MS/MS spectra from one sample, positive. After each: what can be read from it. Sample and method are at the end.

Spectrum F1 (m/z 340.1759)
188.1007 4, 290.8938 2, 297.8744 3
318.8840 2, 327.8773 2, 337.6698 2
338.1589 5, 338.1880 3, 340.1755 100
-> Best ion formula, uncertain: C18H22N5O2+. RT = 5.2 min

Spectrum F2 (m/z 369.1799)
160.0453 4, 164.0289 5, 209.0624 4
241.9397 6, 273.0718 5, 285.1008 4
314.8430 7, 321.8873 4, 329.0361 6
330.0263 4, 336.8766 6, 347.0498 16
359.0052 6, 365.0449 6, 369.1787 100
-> Best ion formula, uncertain: C21H25N2O4+. RT = 5.4 min

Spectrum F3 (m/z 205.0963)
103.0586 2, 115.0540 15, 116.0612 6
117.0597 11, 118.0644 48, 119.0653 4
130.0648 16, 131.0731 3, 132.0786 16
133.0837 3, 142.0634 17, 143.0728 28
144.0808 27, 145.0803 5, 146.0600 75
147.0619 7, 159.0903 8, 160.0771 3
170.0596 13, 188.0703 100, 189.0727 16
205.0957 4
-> Ion C11H13N2O2+, likely [M+H]+ of C11H12N2O2; structure open. Class: Indoles and derivatives. RT = 3.0 min.
Structure candidates for C11H12N2O2 [M+H]+, most likely first: Tryptophan, NC(Cc1c[nH]c2ccccc12)C(=O)O (30%) | other (70%)
Annotated peaks: 205.0957 C11H13N2O2+ precursor | 188.0703 C11H10NO2+ loss of NH3 | 170.0596 C11H8NO+ loss of H2O + NH3 | 159.0903 C10H11N2+ loss of CH2O2 | 146.0600 C9H8NO+ loss of C2H5NO | 144.0808 C10H10N+ loss of CH3NO2 | 143.0728 C10H9N+• | 130.0648 C9H8N+ loss of C2H5NO2 | 118.0644 C8H8N+ loss of C3H5NO2 | 115.0540 C9H7+ loss of C2H6N2O2

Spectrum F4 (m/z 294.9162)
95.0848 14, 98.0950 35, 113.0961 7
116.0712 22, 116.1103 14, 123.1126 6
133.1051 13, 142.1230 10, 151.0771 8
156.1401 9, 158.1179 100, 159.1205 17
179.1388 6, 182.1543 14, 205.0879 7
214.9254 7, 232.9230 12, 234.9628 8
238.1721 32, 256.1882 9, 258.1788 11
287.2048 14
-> Unknown. RT = 4.4 min

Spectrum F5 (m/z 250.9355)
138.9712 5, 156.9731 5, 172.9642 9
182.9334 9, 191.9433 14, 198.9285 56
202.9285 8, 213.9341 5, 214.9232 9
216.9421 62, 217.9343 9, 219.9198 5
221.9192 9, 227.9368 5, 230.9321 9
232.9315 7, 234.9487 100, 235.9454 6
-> Likely inorganic or metal-containing ion. RT = 3.0 min

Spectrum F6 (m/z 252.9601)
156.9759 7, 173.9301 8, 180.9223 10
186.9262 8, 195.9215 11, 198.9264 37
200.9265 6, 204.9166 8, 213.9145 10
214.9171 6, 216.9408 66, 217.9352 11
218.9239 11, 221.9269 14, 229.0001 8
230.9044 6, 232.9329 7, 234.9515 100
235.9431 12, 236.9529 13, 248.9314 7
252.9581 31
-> Likely inorganic or metal-containing ion. RT = 2.7 min

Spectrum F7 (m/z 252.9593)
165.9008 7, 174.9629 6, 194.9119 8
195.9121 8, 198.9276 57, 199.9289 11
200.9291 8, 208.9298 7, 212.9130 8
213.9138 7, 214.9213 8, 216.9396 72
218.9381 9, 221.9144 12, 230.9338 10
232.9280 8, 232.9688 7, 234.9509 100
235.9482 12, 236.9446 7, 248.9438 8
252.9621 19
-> Likely inorganic or metal-containing ion. RT = 3.3 min

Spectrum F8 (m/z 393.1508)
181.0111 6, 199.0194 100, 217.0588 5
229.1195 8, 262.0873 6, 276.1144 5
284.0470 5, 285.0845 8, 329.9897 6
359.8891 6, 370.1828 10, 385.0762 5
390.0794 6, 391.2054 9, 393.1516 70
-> Best ion formula, uncertain: C18H26NaO8+. RT = 5.4 min.
Structure candidates for C18H26O8 [M+Na]+, most likely first: CC(C)c1cc(OC2OC(C(=O)O)C(O)C(O)C2O)cc(C(C)C)c1O (29%) | other (71%)
Annotated peaks: 393.1516 C18H26NaO8+ precursor | 229.1195 C13H18NaO2+ | 199.0194 C6H8NaO6+ | 181.0111 C6H6NaO5+

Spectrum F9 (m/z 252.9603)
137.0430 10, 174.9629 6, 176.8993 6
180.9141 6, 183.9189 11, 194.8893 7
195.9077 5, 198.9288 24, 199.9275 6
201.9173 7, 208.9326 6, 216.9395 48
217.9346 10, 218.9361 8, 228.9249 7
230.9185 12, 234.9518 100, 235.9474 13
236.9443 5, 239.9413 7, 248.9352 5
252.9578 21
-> Likely inorganic or metal-containing ion. RT = 1.9 min

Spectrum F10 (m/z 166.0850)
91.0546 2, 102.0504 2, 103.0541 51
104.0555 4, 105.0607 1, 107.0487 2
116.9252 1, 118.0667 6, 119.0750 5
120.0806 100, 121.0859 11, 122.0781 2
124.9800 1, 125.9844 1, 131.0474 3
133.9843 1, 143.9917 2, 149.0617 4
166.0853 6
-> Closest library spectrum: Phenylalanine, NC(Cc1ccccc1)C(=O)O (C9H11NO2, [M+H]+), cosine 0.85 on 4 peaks; too weak to name it. Candidate ion formulas, none certain: C9H12NO2+ 0.78. Top candidate: [M+H]+ of C9H11NO2. If C9H12NO2+: main product ions: 120.0806 C8H10N+, 103.0541 C8H7+. Neutral losses: CH2O2 to 120.0806. RT = 1.4 min

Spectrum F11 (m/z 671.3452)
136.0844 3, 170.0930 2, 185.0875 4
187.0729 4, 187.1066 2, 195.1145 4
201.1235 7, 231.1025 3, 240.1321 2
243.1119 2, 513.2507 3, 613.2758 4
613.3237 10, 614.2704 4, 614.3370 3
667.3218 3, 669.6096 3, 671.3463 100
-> Candidate ion formulas, none certain: C41H48N2NaO5+ 0.28. RT = 5.3 min

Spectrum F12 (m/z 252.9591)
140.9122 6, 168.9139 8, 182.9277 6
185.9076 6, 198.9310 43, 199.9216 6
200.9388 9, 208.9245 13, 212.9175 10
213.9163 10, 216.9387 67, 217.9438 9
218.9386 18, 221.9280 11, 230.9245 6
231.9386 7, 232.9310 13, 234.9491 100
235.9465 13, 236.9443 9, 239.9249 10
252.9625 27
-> Likely inorganic or metal-containing ion. RT = 3.8 min

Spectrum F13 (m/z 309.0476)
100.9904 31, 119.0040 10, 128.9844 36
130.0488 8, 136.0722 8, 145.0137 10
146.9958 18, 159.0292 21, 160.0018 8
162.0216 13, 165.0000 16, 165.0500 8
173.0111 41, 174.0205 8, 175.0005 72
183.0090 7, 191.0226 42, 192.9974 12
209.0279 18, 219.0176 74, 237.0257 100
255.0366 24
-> Candidate ion formulas, none certain: C9H14N2O8P+ 0.27. Neutral losses: C6H10O5 to 146.9958, C6H12O6 to 128.9844. Low-mass fragments fit 145.0137 C5H5O5+. RT = 1.2 min

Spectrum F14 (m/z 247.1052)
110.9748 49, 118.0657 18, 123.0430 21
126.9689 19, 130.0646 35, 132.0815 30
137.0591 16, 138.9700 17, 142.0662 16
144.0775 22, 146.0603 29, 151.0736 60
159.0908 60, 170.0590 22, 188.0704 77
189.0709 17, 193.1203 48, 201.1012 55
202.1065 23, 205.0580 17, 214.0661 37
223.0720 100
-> [M+H]+ of C13H14N2O3; best candidate, uncertain: N-Acetyltryptophan, CC(=O)NC(Cc1c[nH]c2ccccc12)C(=O)O. RT = 5.4 min

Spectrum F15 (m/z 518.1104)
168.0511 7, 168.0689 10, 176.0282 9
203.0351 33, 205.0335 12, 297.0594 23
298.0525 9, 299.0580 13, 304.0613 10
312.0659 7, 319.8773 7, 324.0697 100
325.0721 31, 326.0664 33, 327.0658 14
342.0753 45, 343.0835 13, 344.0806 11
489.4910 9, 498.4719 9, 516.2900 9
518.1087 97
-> [M+H]+ of C24H21ClFN3O7; a weak lead is 1-hydroxymidazolam beta-glucuronide, O=C(O)C1OC(OCc2ncc3n2-c2ccc(Cl)cc2C(c2ccccc2F)=NC3)C(O)C(O)C1O or something close to it. Class: Benzodiazepines. RT = 5.7 min.
Structure candidates for C24H21ClFN3O7 [M+H]+, most likely first: 1-hydroxymidazolam beta-glucuronide, O=C(O)C1OC(OCc2ncc3n2-c2ccc(Cl)cc2C(c2ccccc2F)=NC3)C(O)C(O)C1O (64%) | 4-hydroxymidazolam beta-glucuronide, Cc1ncc2n1-c1ccc(Cl)cc1C(c1ccccc1F)=NC2OC1OC(C(=O)O)C(O)C(O)C1O (5%) | other (31%)
Annotated peaks: 518.1087 C24H22ClFN3O7+ precursor | 324.0697 C18H12ClFN3+ | 297.0594 C17H11ClFN2+ | 205.0335 C7H9O7+ | 176.0282 C7H8ClFNO+ | 168.0689 C5H12ClFN3+ | 168.0511 C4H10NO6+

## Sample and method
Organism: Homo sapiens
Mass spectrometer: maXis
Clinical group: cystic fibrosis
Method: LC-MS/MS, maXis
Extract: ethyl acetate:methanol:water 2:2:1
Material: lung tissue
Dataset: Cystic Fibrosis Lung Tissue
